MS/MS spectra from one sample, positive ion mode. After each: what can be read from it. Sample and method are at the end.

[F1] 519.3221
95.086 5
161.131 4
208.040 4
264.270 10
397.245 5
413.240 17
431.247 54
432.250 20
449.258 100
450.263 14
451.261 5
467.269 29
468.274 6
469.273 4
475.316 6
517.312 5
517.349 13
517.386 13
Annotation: Ion formula probably C25H48N2O7P+. This ion alone may not settle the call. (p = 0.53). It comes off at 6.0 min.
Peaks:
  95.086 = C7H11+
  161.131 = C12H17+
  264.270 = C18H34N+
  431.247 = C24H36N2O3P+ (loss of CH12O4)
  449.258 = C24H38N2O4P+ (loss of CH10O3)
  467.269 = C24H40N2O5P+ (loss of CH8O2)

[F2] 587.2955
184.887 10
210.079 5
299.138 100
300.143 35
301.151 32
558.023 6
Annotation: Likely formula C33H38N4O6 ([M+H]+, ion C33H39N4O6+). Class: Tetrapyrroles and derivatives. (p = 0.72). It comes off at 8.9 min.
Structure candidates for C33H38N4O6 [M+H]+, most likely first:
  C=CC1=C(C)C(=O)NC1=Cc1[nH]c(Cc2[nH]c(CC3=NC(=O)C(CC)=C3C)c(C)c2CCC(=O)O)c(CCC(=O)O)c1C (0.37)
  none of these (0.63)

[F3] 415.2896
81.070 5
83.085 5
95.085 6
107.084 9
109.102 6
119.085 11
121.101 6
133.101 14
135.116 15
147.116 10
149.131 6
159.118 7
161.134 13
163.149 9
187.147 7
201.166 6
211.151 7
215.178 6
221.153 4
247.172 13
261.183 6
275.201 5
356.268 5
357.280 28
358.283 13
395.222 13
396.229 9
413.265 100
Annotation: Ion formula C26H39O4+; adduct and structure open. May be an in-source fragment. It comes off at 6.0 min.

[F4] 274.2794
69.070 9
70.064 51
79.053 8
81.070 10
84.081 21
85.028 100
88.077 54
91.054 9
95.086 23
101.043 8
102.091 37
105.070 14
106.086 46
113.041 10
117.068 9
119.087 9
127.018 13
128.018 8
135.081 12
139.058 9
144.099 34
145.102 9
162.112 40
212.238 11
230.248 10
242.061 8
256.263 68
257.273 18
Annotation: Likely formula C16H35NO2 ([M+H]+, ion C16H36NO2+). (p = 0.74). It comes off at 5.2 min.
Structure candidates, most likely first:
  Lauryldiethanolamine, CCCCCCCCCCCCN(CCO)CCO as [M+H]+ (0.20)
  Palmitic acid, CCCCCCCCCCCCCCCC(=O)O as [M+NH4]+ (0.11)
  none of these (0.69)
Peaks:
  69.070 = C5H9+
  70.064 = C4H8N+
  79.053 = C6H7+
  81.070 = C6H9+
  84.081 = C5H10N+
  88.077 = C4H10NO+
  95.086 = C7H11+
  102.091 = C5H12NO+
  106.086 = C4H12NO2+
  212.238 = C14H30N+ (loss of C2H6O2)
  230.248 = C14H32NO+ (loss of C2H4O)
  256.263 = C16H34NO+ (loss of H2O)

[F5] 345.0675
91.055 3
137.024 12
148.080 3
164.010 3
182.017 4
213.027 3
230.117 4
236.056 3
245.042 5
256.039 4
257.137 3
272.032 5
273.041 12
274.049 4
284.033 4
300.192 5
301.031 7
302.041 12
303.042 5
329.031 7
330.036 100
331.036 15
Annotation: Ion formula probably C17H13O8+. (p = 0.76). It comes off at 4.8 min.
Peaks:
  137.024 = C7H5O3+
  245.042 = C13H9O5+
  273.041 = C14H9O6+ (loss of C3H4O2)
  301.031 = C15H9O7+ (loss of C2H4O)
  329.031 = C16H9O8+ (loss of CH4)

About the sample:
Species: Homo sapiens
Acquired on: maXis
Preparation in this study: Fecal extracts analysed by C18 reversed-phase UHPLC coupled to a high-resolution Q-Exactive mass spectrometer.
Sample: material: feces; clinical group: Crohn's disease
Project: IBD Severity Part 2 Human Samples
